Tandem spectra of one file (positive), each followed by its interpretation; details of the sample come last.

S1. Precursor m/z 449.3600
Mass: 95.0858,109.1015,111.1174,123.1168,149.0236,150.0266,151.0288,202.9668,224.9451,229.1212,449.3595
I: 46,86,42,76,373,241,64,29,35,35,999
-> Best ion formula, uncertain: C26H50NaO4+. Another ion of the same compound would help confirm this. Eluted at 2914 s.

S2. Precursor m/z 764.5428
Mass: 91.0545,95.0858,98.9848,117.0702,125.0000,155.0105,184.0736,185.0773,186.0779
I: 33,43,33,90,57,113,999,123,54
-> A weak lead: PS 34:0, C40H78NO10P, [M+H]+. A better scan would help confirm this. (p = 0.66). Eluted at 2909 s.

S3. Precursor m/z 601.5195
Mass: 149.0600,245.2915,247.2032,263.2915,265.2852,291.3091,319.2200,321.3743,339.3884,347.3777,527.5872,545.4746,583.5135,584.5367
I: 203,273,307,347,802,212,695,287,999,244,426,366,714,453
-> Best ion formula, uncertain: C39H69O4+. A better scan would help confirm this. Eluted at 2898 s.

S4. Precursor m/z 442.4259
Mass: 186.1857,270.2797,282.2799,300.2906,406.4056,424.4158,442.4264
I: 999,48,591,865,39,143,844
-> Losses from the precursor: H2O to 424.4158. Fragment formulas: 424.4158 C27H54NO2+, 300.2906 C18H38NO2+, 282.2799 C18H36NO+, 270.2797 C17H36NO+, 186.1857 C11H24NO+. Probably Cer 27:0;O2, C27H55NO3, as [M+H]+. (p = 0.75). Eluted at 2968 s.

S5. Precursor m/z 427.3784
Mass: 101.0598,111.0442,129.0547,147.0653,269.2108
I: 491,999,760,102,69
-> Peaks explained: 129.0547 C6H9O3+, 111.0442 C6H7O2+, 101.0598 C5H9O2+. Likely formula C26H50O4 ([M+H]+, ion C26H51O4+). (p = 0.99). Eluted at 2986 s.
Structure candidates for C26H50O4 [M+H]+, most likely first: bis(8-methylnonyl) hexanedioate, CC(C)CCCCCCCOC(=O)CCCCC(=O)OCCCCCCCC(C)C: 21% | didecyl hexanedioate, CCCCCCCCCCOC(=O)CCCCC(=O)OCCCCCCCCCC: 8% | bis(5-methyl-2-propan-2-ylhexyl) hexanedioate, CC(C)CCC(COC(=O)CCCCC(=O)OCC(CCC(C)C)C(C)C)C(C)C: 3% | none of these: 68%

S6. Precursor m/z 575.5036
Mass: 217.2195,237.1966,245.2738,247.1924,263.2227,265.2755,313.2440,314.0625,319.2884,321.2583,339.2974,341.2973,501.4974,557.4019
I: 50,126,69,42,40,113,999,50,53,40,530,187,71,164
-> Best ion formula, uncertain: C37H67O4+. A better scan would help confirm this. Much of the strong signal is not assigned to this ion. Eluted at 2993 s.

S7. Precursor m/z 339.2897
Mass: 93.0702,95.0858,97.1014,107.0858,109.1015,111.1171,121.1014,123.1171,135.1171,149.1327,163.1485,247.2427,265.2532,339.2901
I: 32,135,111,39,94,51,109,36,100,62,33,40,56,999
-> Fragment formulas: 149.1327 C11H17+, 135.1171 C10H15+, 121.1014 C9H13+, 109.1015 C8H13+, 97.1014 C7H13+, 95.0858 C7H11+. Likely formula C21H40O4 ([M+H-H2O]+, ion C21H39O3+). (p = 0.84). Eluted at 2888 s.

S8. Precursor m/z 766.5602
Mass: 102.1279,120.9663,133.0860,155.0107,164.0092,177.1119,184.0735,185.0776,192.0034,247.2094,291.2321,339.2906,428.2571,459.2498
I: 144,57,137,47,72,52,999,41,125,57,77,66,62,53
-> Best ion formula, uncertain: C40H81NO10P+. A better scan would help confirm this. (p = 0.73). Eluted at 2954 s.

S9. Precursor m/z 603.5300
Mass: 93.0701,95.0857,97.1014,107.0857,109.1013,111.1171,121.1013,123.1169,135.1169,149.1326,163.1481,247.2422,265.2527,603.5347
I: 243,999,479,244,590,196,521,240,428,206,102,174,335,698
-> Low-mass fragments fit 135.1169 C10H15+, 121.1013 C9H13+, 109.1013 C8H13+, 97.1014 C7H13+, 95.0857 C7H11+. No formula scored well. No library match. Eluted at 3003 s.

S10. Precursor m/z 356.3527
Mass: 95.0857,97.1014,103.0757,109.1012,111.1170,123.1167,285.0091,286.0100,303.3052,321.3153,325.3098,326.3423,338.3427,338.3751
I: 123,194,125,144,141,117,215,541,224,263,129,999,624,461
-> Losses from the precursor: H2O to 338.3427, CH2O to 326.3423, CH5N to 325.3098, H2O + NH3 to 321.3153. Fragments: 338.3427 C22H44NO+, 326.3423 C21H44NO+, 321.3153 C22H41O+. Ion formula C22H46NO2+; adduct and structure open. (p = 1.00). Eluted at 2884 s.

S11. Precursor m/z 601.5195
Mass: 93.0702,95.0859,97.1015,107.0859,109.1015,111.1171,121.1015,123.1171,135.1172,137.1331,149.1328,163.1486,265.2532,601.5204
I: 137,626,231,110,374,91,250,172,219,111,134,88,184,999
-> Main product ions: 121.1015 C9H13+, 109.1015 C8H13+, 97.1015 C7H13+, 95.0859 C7H11+. Likely formula C39H70O5 ([M+H-H2O]+, ion C39H69O4+). (p = 0.83). Eluted at 2958 s.

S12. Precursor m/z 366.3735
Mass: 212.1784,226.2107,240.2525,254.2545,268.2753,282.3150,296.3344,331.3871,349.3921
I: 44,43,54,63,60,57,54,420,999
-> Ion formula C24H48NO+; adduct and structure open. A better scan would help confirm this. Much of the strong signal is not assigned to this ion. Eluted at 2960 s.

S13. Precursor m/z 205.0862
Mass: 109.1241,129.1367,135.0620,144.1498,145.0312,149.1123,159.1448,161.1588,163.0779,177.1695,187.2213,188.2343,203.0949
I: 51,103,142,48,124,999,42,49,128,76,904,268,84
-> Best ion formula, uncertain: C12H13O3+. A better scan would help confirm this. Much of the strong signal is not assigned to this ion. Eluted at 2936 s.

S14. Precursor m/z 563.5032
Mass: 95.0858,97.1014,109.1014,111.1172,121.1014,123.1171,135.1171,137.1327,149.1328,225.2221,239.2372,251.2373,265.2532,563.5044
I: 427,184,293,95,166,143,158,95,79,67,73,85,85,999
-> Best ion formula, uncertain: C36H67O4+. Eluted at 2924 s.

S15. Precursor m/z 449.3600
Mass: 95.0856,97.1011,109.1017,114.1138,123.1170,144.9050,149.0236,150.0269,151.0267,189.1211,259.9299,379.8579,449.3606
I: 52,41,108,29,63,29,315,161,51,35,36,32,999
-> Low-mass fragments fit 123.1170 C9H15+, 109.1017 C8H13+, 97.1011 C7H13+, 95.0856 C7H11+. No formula scored well. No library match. Eluted at 2975 s.

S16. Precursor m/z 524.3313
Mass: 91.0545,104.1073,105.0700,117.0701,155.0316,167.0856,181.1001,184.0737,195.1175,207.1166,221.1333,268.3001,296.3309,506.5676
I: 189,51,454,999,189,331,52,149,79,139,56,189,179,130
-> Best ion formula, uncertain: C39H42N+. (p = 0.51). Eluted at 2928 s.

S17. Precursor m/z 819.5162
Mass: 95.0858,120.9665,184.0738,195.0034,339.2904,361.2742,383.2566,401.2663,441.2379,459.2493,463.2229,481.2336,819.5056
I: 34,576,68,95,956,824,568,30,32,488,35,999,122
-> Fragment formulas: 361.2742 C23H37O3+, 339.2904 C21H39O3+, 195.0034 C3H9NaO6P+. Likely formula C44H77O10P ([M+Na]+, ion C44H77NaO10P+). (p = 0.73). Eluted at 2872 s.

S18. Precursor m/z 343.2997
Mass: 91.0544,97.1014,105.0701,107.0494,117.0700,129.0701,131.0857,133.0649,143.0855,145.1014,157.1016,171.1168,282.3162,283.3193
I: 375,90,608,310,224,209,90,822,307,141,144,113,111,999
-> Fragments: 133.0649 C9H9O+, 105.0701 C8H9+, 91.0544 C7H7+. Best ion formula, uncertain: C24H39O+. (p = 0.67). Eluted at 2975 s.
Structure candidates for C24H38O [M+H]+, most likely first: 1-phenyloctadec-1-en-3-one, CCCCCCCCCCCCCCCC(=O)C=Cc1ccccc1: 12% | 1-phenyloctadec-2-en-1-one, CCCCCCCCCCCCCCCC=CC(=O)c1ccccc1 (in silico): 3% | none of these: 85%

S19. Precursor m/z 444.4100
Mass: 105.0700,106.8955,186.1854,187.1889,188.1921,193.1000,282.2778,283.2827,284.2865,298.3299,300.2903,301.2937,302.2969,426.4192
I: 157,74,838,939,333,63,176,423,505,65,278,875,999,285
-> Low-mass fragments fit 105.0700 C8H9+. No formula scored well. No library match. Eluted at 2979 s.

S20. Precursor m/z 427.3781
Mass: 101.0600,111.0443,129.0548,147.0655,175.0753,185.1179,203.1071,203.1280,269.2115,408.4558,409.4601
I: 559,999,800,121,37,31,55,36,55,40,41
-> Likely formula C26H50O4 ([M+H]+, ion C26H51O4+). Class: Fatty Acyls. (p = 0.98). Eluted at 2930 s.
Structure candidates for C26H50O4 [M+H]+, most likely first: bis(8-methylnonyl) hexanedioate, CC(C)CCCCCCCOC(=O)CCCCC(=O)OCCCCCCCC(C)C: 21% | didecyl hexanedioate, CCCCCCCCCCOC(=O)CCCCC(=O)OCCCCCCCCCC: 8% | bis(5-methyl-2-propan-2-ylhexyl) hexanedioate, CC(C)CCC(COC(=O)CCCCC(=O)OCC(CCC(C)C)C(C)C)C(C)C: 3% | none of these: 68%

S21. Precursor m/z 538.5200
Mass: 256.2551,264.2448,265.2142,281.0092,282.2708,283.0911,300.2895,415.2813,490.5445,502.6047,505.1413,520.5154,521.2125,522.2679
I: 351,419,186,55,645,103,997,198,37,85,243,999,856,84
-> Best ion formula, uncertain: C34H68NO3+. Eluted at 2971 s.

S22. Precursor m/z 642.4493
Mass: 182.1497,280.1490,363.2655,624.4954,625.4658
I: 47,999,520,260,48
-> Ion formula C35H65NO7P+; adduct and structure open. A better scan would help confirm this. Eluted at 2899 s.

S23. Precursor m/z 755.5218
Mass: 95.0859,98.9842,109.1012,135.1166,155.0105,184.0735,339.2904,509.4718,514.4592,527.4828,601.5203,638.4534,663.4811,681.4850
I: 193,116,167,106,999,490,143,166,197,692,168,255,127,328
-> Low-mass fragments fit 135.1166 C10H15+, 109.1012 C8H13+, 95.0859 C7H11+. No formula scored well. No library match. Eluted at 2895 s.

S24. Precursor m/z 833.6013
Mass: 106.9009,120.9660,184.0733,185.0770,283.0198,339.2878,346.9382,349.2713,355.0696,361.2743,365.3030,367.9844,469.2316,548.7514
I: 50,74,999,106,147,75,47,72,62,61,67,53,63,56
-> Fragment formulas: 349.2713 C17H37N2O5+, 184.0733 C5H15NO4P+. A weak lead: PC 36:3;O2, C44H82NO10P, [M+NH4]+. (p = 0.58). Eluted at 2984 s.

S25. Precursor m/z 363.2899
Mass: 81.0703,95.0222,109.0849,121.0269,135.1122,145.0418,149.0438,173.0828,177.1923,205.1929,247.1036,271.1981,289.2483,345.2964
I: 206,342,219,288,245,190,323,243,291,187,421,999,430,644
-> Ion formula C23H39O3+; adduct and structure open. A better scan would help confirm this. Much of the strong signal is not assigned to this ion. Eluted at 2948 s.

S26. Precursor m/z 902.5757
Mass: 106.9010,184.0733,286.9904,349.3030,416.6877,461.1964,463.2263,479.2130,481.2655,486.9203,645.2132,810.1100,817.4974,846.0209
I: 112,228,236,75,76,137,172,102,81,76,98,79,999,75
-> Best ion formula, uncertain: C47H85NO13P+. Eluted at 2916 s.

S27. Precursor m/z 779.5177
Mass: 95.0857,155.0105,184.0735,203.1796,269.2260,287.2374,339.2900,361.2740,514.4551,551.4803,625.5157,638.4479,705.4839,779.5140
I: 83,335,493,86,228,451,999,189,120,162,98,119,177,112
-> Low-mass fragments fit 95.0857 C7H11+. No formula scored well. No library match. Eluted at 2880 s.

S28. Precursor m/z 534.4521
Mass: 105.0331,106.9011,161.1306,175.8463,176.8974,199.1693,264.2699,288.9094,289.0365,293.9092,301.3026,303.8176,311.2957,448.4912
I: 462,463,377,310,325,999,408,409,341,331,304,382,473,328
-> Fragments: 311.2957 C20H39O2+, 199.1693 C12H23O2+. Best ion formula, uncertain: C33H60NO4+. Eluted at 2879 s.

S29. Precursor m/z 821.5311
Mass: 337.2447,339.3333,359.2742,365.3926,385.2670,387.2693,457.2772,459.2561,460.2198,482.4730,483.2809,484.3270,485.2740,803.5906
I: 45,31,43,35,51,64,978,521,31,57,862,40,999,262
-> Best ion formula, uncertain: C44H79NaO10P+. Another ion of the same compound would help confirm this. Eluted at 2927 s.

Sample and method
Sample origin: Homo sapiens
Mass spectrometer: LTQ Orbitrap Velos
Study design: Lipidomics of primary human airway epithelial cells infected with recombinant icMERS-CoV or mock-treated, sampled over a 0 to 48 h time course. The design compares infected with time-matched mock cells to define the host lipid response.
Method: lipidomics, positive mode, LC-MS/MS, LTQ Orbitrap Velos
Treatment: icMERS-CoV infection
Material: primary human airway epithelial cells
Time: 48 h
Extract: MPLEx chloroform/methanol, lipid phase
Dataset: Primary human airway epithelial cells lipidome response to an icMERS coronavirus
